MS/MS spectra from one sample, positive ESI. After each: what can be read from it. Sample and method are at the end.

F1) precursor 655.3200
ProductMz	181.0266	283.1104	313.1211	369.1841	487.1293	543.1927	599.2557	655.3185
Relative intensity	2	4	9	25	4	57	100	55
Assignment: Losses from the precursor: C4H8 to 599.2557. Candidate ion formulas, none certain: C40H48O6P+ (score 0.10, explains 100%). Retention 5.3 min.

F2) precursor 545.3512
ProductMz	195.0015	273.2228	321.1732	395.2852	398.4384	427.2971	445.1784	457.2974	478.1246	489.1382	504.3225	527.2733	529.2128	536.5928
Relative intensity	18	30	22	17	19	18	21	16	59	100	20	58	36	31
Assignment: Best ion formula, uncertain: C31H50N2O4P+. Another ion of the same compound would help confirm this. Much of the strong signal is not assigned to this ion. Retention 5.4 min.

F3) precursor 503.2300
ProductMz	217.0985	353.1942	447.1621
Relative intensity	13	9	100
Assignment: Best ion formula, uncertain: C28H31N4O5+. This scan alone may not settle the call. Retention 5.4 min.

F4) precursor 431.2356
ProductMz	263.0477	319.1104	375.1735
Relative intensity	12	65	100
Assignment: Losses from the precursor: C4H8 to 375.1735. Candidate ion formulas, none certain: C25H36O4P+ (score 0.75, explains 100%). If right, neutral C25H35O4P, [M+H]+. Under C25H36O4P+: assigned ions: 375.1735 C21H28O4P+, 319.1104 C17H20O4P+, 263.0477 C13H12O4P+. Retention 5.4 min.

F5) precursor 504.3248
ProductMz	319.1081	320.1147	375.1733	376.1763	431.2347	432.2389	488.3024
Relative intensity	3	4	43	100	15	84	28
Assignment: Best ion formula, uncertain: C29H47NO4P+. This scan alone may not settle the call. Retention 5.5 min.

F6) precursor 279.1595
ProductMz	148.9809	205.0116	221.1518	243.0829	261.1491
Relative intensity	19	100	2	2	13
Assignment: Ion formula C16H23O4+; adduct and structure open. This scan alone may not settle the call. Much of the strong signal is not assigned to this ion. Retention 5.6 min.

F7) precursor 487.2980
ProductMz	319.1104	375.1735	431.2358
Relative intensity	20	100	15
assignment	C17H20O4P+	C21H28O4P+	C25H36O4P+ loss of C4H8
Assignment: Tentatively CC(C)(C)c1cc2c(c(C(C)(C)C)c1)OP(=O)(O)Oc1c(cc(C(C)(C)C)cc1C(C)(C)C)C2 (C29H43O4P, [M+H]+). Likely class: Organic phosphoric acids and derivatives. Estimated probability 0.53. Retention 5.8 min.
Possible structures for C29H43O4P [M+H]+ (probability): CC(C)(C)c1cc2c(c(C(C)(C)C)c1)OP(=O)(O)Oc1c(cc(C(C)(C)C)cc1C(C)(C)C)C2, p=0.53; CC(C)(C)c1ccc2c(C(C)(C)C)c1Cc1c(C(C)(C)C)ccc(c1C(C)(C)C)OP(=O)(O)O2, p=0.04; COP1(=O)Oc2c(cc(C(C)(C)C)cc2C(C)(C)C)-c2cc(C(C)(C)C)cc(C(C)(C)C)c2O1, p=0.04; CC(C)(C)c1cc2c(c(C(C)(C)C)c1)Cc1c(cc(C(C)(C)C)cc1C(C)(C)C)OP(=O)(O)O2, p=0.04; other, p=0.35

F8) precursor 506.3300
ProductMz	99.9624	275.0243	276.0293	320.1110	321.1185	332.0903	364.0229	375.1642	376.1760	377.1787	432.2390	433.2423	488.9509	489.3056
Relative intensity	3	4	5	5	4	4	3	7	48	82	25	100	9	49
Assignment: Best ion formula, uncertain: C29H47NO4P+. What was isolated is the M+2 isotope of that ion. Retention 5.9 min.

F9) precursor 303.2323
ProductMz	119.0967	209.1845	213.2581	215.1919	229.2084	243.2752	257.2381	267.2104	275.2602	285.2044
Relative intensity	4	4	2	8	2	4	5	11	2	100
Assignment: Best ion formula, uncertain: C20H31O2+. This scan alone may not settle the call. Much of the strong signal is not assigned to this ion. Retention 5.9 min.

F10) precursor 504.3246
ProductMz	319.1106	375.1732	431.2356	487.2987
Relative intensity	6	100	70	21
assignment	C17H20O4P+	C21H28O4P+	C25H36O4P+ loss of C4H11N	C29H44O4P+ loss of NH3
Assignment: Best ion formula, uncertain: C29H47NO4P+. Estimated probability 0.59. Retention 5.9 min.
Possible structures for C29H43O4P [M+NH4]+ (probability): CC(C)(C)c1cc2c(c(C(C)(C)C)c1)OP(=O)(O)Oc1c(cc(C(C)(C)C)cc1C(C)(C)C)C2, p=0.47; other, p=0.53

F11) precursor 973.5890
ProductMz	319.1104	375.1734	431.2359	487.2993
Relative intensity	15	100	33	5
assignment	C17H20O4P+	-	-	-
Assignment: Best ion formula, uncertain: C58H87O8P2+. Estimated probability 0.83. Retention 5.9 min.
Possible structures for C29H43O4P [2M+H]+ (probability): CC(C)(C)c1cc2c(c(C(C)(C)C)c1)OP(=O)(O)Oc1c(cc(C(C)(C)C)cc1C(C)(C)C)C2, p=0.30; other, p=0.70

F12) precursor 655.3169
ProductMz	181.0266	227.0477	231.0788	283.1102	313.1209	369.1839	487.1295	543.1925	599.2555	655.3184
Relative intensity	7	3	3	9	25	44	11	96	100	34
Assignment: Losses from the precursor: C4H8 to 599.2555. Candidate ion formulas, none certain: C40H44N2NaO5+ (score 0.24, explains 100%). Retention 6.1 min.

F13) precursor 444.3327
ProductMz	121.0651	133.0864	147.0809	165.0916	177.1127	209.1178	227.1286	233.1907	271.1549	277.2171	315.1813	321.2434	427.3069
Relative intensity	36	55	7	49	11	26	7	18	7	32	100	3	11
assignment	C8H9O+	-	C10H11O+	C10H13O2+	-	C12H17O3+	C12H19O4+	C16H25O+ (*CCOc1ccc(C(C)(C)CC(C)(C)C)cc1)	C14H23O5+	-	C16H27O6+ (*c1ccc(OCCOCCOCCOCCOCCO)cc1)	-	C24H43O6+ loss of NH3
Assignment: [M+NH4]+ of C24H42O6, probably CC(C)(C)CC(C)(C)c1ccc(OCCOCCOCCOCCOCCO)cc1. Likely class: Benzene and substituted derivatives. Estimated probability 0.71. Retention 6.1 min.
Possible structures for C24H42O6 [M+NH4]+ (probability): CC(C)(C)CC(C)(C)c1ccc(OCCOCCOCCOCCOCCO)cc1, p=0.71; CCCCCC(C)(C)c1ccc(OCCOCCOCCOCCOCCO)cc1, p=0.04; other, p=0.25

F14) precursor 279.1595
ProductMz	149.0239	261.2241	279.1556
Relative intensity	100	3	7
assignment	C8H5O3+	-	-
Assignment: [M+H]+ of C16H22O4; a weak lead is Dibutyl phthalate, CCCCOC(=O)c1ccccc1C(=O)OCCCC or something close to it. Likely class: Benzene and substituted derivatives. Estimated probability 0.51. Retention 6.1 min.
Possible structures for C16H22O4 [M+H]+ (probability): Dibutyl phthalate, CCCCOC(=O)c1ccccc1C(=O)OCCCC, p=0.51; Diisobutyl phthalate, CC(C)COC(=O)c1ccccc1C(=O)OCC(C)C, p=0.07; MEHP, CCCCC(CC)COC(=O)c1ccccc1C(=O)O, p=0.05; other, p=0.37

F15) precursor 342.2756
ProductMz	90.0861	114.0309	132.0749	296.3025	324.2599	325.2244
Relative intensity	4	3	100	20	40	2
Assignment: Ion formula C18H36N3O3+; adduct and structure open. This scan alone may not settle the call. Much of the strong signal is not assigned to this ion. Retention 6.1 min.

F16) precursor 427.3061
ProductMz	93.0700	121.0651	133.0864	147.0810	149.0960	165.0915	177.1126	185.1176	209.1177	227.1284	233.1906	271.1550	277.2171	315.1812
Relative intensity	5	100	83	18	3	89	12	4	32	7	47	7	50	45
assignment	C7H9+	C8H9O+	-	C10H11O+	-	C10H13O2+	-	-	C12H17O3+	C12H19O4+	C16H25O+	C14H23O5+	C18H29O2+	C16H27O6+
Assignment: Tentatively CC(C)(C)CC(C)(C)c1ccc(OCCOCCOCCOCCOCCO)cc1 (C24H42O6, [M+H]+). Likely class: Benzene and substituted derivatives. Estimated probability 0.69. Retention 6.1 min.
Possible structures for C24H42O6 [M+H]+ (probability): CC(C)(C)CC(C)(C)c1ccc(OCCOCCOCCOCCOCCO)cc1, p=0.69; CCCCCC(C)(C)c1ccc(OCCOCCOCCOCCOCCO)cc1, p=0.04; other, p=0.27

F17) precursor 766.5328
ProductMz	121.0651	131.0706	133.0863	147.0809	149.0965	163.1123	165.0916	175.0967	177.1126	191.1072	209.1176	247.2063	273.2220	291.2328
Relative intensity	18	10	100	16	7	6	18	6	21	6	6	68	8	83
assignment	C8H9O+	C6H11O3+	C6H13O3+	C10H11O+	C10H13O+	C11H15O+	C10H13O2+	C8H15O4+	C8H17O4+	C12H15O2+	C12H17O3+	C17H27O+	C19H29O+	C19H31O2+
Assignment: [M+NH4]+ of C39H72O13; a weak lead is CCCCCCCCCc1ccc(OCCOCCOCCOCCOCCOCCOCCOCCOCCOCCOCCOCCO)cc1 or something close to it. Likely class: Phenol ethers. Estimated probability 0.53. Retention 6.2 min.
Possible structures for C39H72O13 [M+NH4]+ (probability): CCCCCCCCCc1ccc(OCCOCCOCCOCCOCCOCCOCCOCCOCCOCCOCCOCCO)cc1, p=0.36; CCC(C)CCC(CC)c1ccc(OCCOCCOCCOCCOCCOCCOCCOCCOCCOCCOCCOCCO)cc1, p=0.04; CCCCCCC(C)(C)c1ccc(OCCOCCOCCOCCOCCOCCOCCOCCOCCOCCOCCOCCO)cc1, p=0.03; other, p=0.57

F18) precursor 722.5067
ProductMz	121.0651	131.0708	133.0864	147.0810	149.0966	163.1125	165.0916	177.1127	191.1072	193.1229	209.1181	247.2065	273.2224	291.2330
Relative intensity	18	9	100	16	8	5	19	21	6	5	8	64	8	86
assignment	C8H9O+	C6H11O3+	C6H13O3+	C10H11O+	C10H13O+	C11H15O+	C10H13O2+	C8H17O4+	C12H15O2+	C12H17O2+	C12H17O3+	C17H27O+	C19H29O+	C19H31O2+
Assignment: [M+NH4]+ of C37H68O12; a weak lead is CCCCCCCCCc1ccc(OCCOCCOCCOCCOCCOCCOCCOCCOCCOCCOCCO)cc1 or something close to it. Likely class: Phenol ethers. Estimated probability 0.53. Retention 6.3 min.
Possible structures for C37H68O12 [M+NH4]+ (probability): CCCCCCCCCc1ccc(OCCOCCOCCOCCOCCOCCOCCOCCOCCOCCOCCO)cc1, p=0.39; CCCCCCC(C)(C)c1ccc(OCCOCCOCCOCCOCCOCCOCCOCCOCCOCCOCCO)cc1, p=0.05; CCC(C)CCC(CC)c1ccc(OCCOCCOCCOCCOCCOCCOCCOCCOCCOCCOCCO)cc1, p=0.05; CCCCCC(C)(CC)c1ccc(OCCOCCOCCOCCOCCOCCOCCOCCOCCOCCOCCO)cc1, p=0.04; other, p=0.47

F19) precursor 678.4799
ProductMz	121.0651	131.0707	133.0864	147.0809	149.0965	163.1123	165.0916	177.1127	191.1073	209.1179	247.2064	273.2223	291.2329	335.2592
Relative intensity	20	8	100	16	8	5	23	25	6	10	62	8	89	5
assignment	C8H9O+	C6H11O3+	C6H13O3+	C10H11O+	C10H13O+	C11H15O+	C10H13O2+	C8H17O4+	C12H15O2+	C12H17O3+	C17H27O+	C19H29O+	C19H31O2+	C21H35O3+
Assignment: [M+NH4]+ of C35H64O11; a weak lead is CCCCCCCCCc1ccc(OCCOCCOCCOCCOCCOCCOCCOCCOCCOCCO)cc1 or something close to it. Likely class: Phenol ethers. Estimated probability 0.53. Retention 6.3 min.
Possible structures for C35H64O11 [M+NH4]+ (probability): CCCCCCCCCc1ccc(OCCOCCOCCOCCOCCOCCOCCOCCOCCOCCO)cc1, p=0.34; CC(C)CC(C)CC(C)c1ccc(OCCOCCOCCOCCOCCOCCOCCOCCOCCOCCO)cc1, p=0.06; CCC(C)CCC(CC)c1ccc(OCCOCCOCCOCCOCCOCCOCCOCCOCCOCCO)cc1, p=0.06; CCCCCCC(C)(C)c1ccc(OCCOCCOCCOCCOCCOCCOCCOCCOCCOCCO)cc1, p=0.04; CC(C)CCCCCCc1ccc(OCCOCCOCCOCCOCCOCCOCCOCCOCCOCCO)cc1, p=0.03; other, p=0.47

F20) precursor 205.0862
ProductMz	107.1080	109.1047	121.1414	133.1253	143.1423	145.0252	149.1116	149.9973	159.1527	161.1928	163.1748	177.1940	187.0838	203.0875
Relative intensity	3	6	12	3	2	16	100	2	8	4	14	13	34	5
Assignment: Best ion formula, uncertain: C12H13O3+. This scan alone may not settle the call. Much of the strong signal is not assigned to this ion. Retention 6.4 min.

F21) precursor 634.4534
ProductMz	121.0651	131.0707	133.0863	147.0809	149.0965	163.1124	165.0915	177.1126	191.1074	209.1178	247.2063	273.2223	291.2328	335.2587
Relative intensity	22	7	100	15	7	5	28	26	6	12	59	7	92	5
assignment	C8H9O+	C6H11O3+	C6H13O3+	C10H11O+	C10H13O+	C11H15O+	C10H13O2+	C8H17O4+	C12H15O2+	C12H17O3+	C17H27O+	C19H29O+	C19H31O2+	C21H35O3+
Assignment: Tentatively Nonoxynol-9, CCCCCCCCCc1ccc(OCCOCCOCCOCCOCCOCCOCCOCCOCCO)cc1 (C33H60O10, [M+NH4]+). Likely class: Phenol ethers. Estimated probability 0.52. Retention 6.4 min.
Possible structures for C33H60O10 [M+NH4]+ (probability): Nonoxynol-9, CCCCCCCCCc1ccc(OCCOCCOCCOCCOCCOCCOCCOCCOCCO)cc1, p=0.52; CCC(C)CCC(CC)c1ccc(OCCOCCOCCOCCOCCOCCOCCOCCOCCO)cc1, p=0.07; CCC(C)CC(C)(CC)c1ccc(OCCOCCOCCOCCOCCOCCOCCOCCOCCO)cc1, p=0.06; CCCCCCC(C)(C)c1ccc(OCCOCCOCCOCCOCCOCCOCCOCCOCCO)cc1, p=0.05; other, p=0.30

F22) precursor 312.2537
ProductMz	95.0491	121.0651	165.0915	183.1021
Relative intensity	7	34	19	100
assignment	C6H7O+	C8H9O+	C10H13O2+	C10H15O3+
Assignment: Tentatively NP-40, CC(C)(C)CC(C)(C)c1ccc(OCCOCCO)cc1 (C18H30O3, [M+NH4]+). Estimated probability 0.55. Retention 6.4 min.
Possible structures for C18H30O3 [M+NH4]+ (probability): NP-40, CC(C)(C)CC(C)(C)c1ccc(OCCOCCO)cc1, p=0.55; other, p=0.45

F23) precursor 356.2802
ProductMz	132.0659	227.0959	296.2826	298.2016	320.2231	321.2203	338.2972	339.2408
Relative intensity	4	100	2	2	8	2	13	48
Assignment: Ion formula C20H38NO4+; adduct and structure open. This scan alone may not settle the call. Much of the strong signal is not assigned to this ion. Retention 6.5 min.

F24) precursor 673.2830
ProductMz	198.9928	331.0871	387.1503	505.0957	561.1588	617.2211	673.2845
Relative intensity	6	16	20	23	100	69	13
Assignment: Losses from the precursor: C4H8 to 617.2211. Candidate ion formulas, none certain: C33H46NaO13+ (score 0.34, explains 94%). Retention 6.5 min.

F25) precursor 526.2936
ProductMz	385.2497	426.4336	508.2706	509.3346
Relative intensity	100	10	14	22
assignment	C21H38O4P+	-	-	-
Assignment: Ion formula C27H45NO7P+; adduct and structure open. Likely class: Glycerophospholipids. This scan alone may not settle the call. Estimated probability 0.96. Retention 6.6 min.

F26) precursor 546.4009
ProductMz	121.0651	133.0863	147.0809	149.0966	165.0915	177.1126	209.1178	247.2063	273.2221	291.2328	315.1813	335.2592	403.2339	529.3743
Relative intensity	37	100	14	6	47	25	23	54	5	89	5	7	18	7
assignment	C8H9O+	-	C10H11O+	C10H13O+	C10H13O2+	-	C12H17O3+	C17H27O+	C19H29O+	C19H31O2+	C16H27O6+	-	C20H35O8+	C29H53O8+ loss of NH3
Assignment: [M+NH4]+ of C29H52O8; a weak lead is CCCCCCCCCc1ccc(OCCOCCOCCOCCOCCOCCOCCO)cc1 or something close to it. Estimated probability 0.51. Retention 6.6 min.
Possible structures for C29H52O8 [M+NH4]+ (probability): CCCCCCCCCc1ccc(OCCOCCOCCOCCOCCOCCOCCO)cc1, p=0.21; CCCCCCC(C)(C)c1ccc(OCCOCCOCCOCCOCCOCCOCCO)cc1, p=0.17; other, p=0.62

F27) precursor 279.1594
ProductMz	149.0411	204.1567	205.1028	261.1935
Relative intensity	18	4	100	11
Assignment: Ion formula C16H23O4+; adduct and structure open. This scan alone may not settle the call. Retention 6.7 min.

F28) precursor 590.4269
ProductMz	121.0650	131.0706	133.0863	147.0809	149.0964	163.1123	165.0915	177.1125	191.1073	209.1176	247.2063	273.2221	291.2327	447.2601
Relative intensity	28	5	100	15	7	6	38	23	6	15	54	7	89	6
assignment	C8H9O+	C6H11O3+	-	C10H11O+	C10H13O+	C11H15O+	C10H13O2+	-	C12H15O2+	C12H17O3+	C17H27O+	C19H29O+	C19H31O2+	C22H39O9+
Assignment: [M+NH4]+ of C31H56O9; a weak lead is CCCCCCCCCc1ccc(OCCOCCOCCOCCOCCOCCOCCOCCO)cc1 or something close to it. Estimated probability 0.52. Retention 6.7 min.
Possible structures for C31H56O9 [M+NH4]+ (probability): CCCCCCCCCc1ccc(OCCOCCOCCOCCOCCOCCOCCOCCO)cc1, p=0.32; CCCCCCC(C)(C)c1ccc(OCCOCCOCCOCCOCCOCCOCCOCCO)cc1, p=0.06; CCC(C)CCC(CC)c1ccc(OCCOCCOCCOCCOCCOCCOCCOCCO)cc1, p=0.04; CCCCC(CCCC)c1ccc(OCCOCCOCCOCCOCCOCCOCCOCCO)cc1, p=0.04; CCCCCC(C)(CC)c1ccc(OCCOCCOCCOCCOCCOCCOCCOCCO)cc1, p=0.03; other, p=0.51

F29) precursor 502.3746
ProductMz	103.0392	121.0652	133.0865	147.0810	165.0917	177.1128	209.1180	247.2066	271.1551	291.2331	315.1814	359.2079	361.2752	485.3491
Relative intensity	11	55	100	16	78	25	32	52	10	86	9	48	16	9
assignment	C4H7O3+	C8H9O+	-	C10H11O+	C10H13O2+	-	C12H17O3+	C17H27O+	C14H23O5+	-	C16H27O6+	C18H31O7+	-	C27H49O7+ loss of NH3
Assignment: [M+NH4]+ of C27H48O7; a weak lead is CCCCCCCCCc1ccc(OCCOCCOCCOCCOCCOCCO)cc1 or something close to it. Likely class: Benzene and substituted derivatives. Estimated probability 0.51. Retention 6.7 min.
Possible structures for C27H48O7 [M+NH4]+ (probability): CCCCCCCCCc1ccc(OCCOCCOCCOCCOCCOCCO)cc1, p=0.37; CCCCCCC(C)(C)c1ccc(OCCOCCOCCOCCOCCOCCO)cc1, p=0.29; CCC(C)CCC(CC)c1ccc(OCCOCCOCCOCCOCCOCCO)cc1, p=0.04; other, p=0.30

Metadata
Organism: Homo sapiens
Acquired on: LTQ Velos ETD
This injection: clinical group: reference population, no known metabolic disease; material: cerebrospinal fluid; method: LC-MS/MS lipidomics, positive mode
Project: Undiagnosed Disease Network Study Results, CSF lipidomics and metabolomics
